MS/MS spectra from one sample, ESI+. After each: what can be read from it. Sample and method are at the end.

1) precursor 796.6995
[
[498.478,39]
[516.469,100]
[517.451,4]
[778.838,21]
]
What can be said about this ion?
Composition C48H94NO7+; not identified further. This scan alone may not settle the call. Much of the strong signal is not assigned to this ion. Retention time: 24.3 min.

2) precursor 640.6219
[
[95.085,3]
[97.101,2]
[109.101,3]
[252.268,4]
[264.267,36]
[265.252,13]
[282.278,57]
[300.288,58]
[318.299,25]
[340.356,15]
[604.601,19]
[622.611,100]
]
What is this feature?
Probably Cer 40:0;O3, C40H81NO4, as [M+H]+. Retention time: 24.4 min.
Peak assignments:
- 252.268: C17H34N+
- 264.267: C18H34N+
- 265.252: C18H33O+
- 282.278: C18H36NO+
- 300.288: C18H38NO2+
- 318.299: C18H40NO3+
- 340.356: C22H46NO+
- 604.601: C40H78NO2+ (loss of 2 H2O)
- 622.611: C40H80NO3+ (loss of H2O)

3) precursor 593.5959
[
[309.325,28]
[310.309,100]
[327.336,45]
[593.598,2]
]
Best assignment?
[M+H]+ of C38H76N2O2; probably CCCCCCCCCCCCCCCCCC(=O)NCCNC(=O)CCCCCCCCCCCCCCCCC or a near isomer. Retention time: 24.4 min.
Peak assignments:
- 309.325: C20H41N2+
- 310.309: C20H40NO+
- 327.336: C20H43N2O+
- 593.598: C38H77N2O2+ (precursor)
Chance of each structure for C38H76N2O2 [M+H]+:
- CCCCCCCCCCCCCCCCCC(=O)NCCNC(=O)CCCCCCCCCCCCCCCCC 75%
- none of these 25%

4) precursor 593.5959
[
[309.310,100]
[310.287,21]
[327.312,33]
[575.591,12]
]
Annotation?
Composition C38H77N2O2+; not identified further. This scan alone may not settle the call. Much of the strong signal is not assigned to this ion. Retention time: 24.4 min.

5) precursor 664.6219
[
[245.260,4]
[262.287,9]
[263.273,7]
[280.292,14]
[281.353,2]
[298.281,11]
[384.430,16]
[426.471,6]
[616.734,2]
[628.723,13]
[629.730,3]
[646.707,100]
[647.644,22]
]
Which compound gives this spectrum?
Composition C42H82NO4+; not identified further. This scan alone may not settle the call. Much of the strong signal is not assigned to this ion. Retention time: 24.4 min.

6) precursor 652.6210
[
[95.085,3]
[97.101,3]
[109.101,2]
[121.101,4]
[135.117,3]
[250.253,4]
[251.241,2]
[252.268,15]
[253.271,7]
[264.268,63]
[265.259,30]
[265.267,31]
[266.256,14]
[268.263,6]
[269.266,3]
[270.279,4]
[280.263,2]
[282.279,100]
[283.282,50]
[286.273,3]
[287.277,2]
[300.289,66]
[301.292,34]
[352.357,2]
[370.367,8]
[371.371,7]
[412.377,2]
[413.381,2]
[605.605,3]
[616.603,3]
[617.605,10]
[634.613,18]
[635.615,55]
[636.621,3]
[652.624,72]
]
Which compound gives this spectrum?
Tentatively the lipid Cer 41:1;O3 (C41H81NO4, [M+H]+). Retention time: 24.4 min.
Peak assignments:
- 121.101: C9H13+
- 252.268: C17H34N+
- 264.268: C18H34N+
- 268.263: C17H34NO+
- 270.279: C17H36NO+
- 282.279: C18H36NO+
- 300.289: C18H38NO2+
- 370.367: C23H48NO2+
- 634.613: C41H80NO3+ (loss of H2O)
- 652.624: C41H82NO4+ (precursor)

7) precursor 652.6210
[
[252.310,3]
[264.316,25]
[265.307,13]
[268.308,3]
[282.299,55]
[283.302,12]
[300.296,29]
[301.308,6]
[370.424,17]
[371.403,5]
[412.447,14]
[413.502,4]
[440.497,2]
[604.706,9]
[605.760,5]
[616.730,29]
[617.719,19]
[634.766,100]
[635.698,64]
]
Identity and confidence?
Ion formula probably C41H82NO4+. Much of the strong signal is not assigned to this ion. Retention time: 24.4 min.

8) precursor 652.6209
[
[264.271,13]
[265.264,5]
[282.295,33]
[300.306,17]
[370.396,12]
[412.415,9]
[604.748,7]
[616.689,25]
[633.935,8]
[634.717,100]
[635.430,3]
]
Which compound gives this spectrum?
Composition C41H82NO4+; not identified further. This scan alone may not settle the call. Much of the strong signal is not assigned to this ion. Retention time: 24.4 min.

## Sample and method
Source given for the study: soil microbial community
MS platform: LTQ Orbitrap Velos Pro
Preparation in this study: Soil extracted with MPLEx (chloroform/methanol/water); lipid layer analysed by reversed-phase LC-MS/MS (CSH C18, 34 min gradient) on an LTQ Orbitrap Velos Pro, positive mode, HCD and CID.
Sample metadata: time: 20 min after wet-up; method: LC-MS/MS positive mode, reversed-phase lipidomics; material: arid grassland soil; treatment: rewetting with water to 19% gravimetric water
Study: Influence of drought and wet-up on the soil lipidome (PNNL Soils SFA)
Tags: soil lipidomics, drought, wet-up
